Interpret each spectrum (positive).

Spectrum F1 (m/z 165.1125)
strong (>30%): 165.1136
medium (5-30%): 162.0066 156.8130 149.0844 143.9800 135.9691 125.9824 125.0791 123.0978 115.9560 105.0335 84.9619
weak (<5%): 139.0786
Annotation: Ion formula probably C8H13N4+. A better scan would help confirm this. Retention time: 597 s.

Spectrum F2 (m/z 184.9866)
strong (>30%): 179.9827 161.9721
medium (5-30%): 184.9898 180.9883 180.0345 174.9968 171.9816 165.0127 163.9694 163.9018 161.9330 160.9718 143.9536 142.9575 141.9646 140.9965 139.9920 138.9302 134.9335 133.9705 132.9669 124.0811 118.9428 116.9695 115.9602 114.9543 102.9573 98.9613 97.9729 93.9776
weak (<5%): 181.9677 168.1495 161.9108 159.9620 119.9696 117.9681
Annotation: Likely inorganic or metal-containing ion. A better scan would help confirm this. Confidence 0.78. Retention time: 598 s.

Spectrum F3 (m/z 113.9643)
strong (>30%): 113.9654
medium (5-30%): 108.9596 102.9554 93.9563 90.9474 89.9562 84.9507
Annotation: Likely inorganic or metal-containing ion. Confidence 0.80. Retention time: 599 s.

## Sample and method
Organism or sample type: Homo sapiens
Instrument: maXis
Study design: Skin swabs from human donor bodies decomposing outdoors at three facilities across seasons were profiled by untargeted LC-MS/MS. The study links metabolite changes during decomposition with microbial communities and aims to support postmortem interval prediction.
Clinical group: deceased
Method: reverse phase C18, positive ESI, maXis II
Treatment: decomposition of donor body outdoors
Material: skin swab
Extract: 80% methanol
Study: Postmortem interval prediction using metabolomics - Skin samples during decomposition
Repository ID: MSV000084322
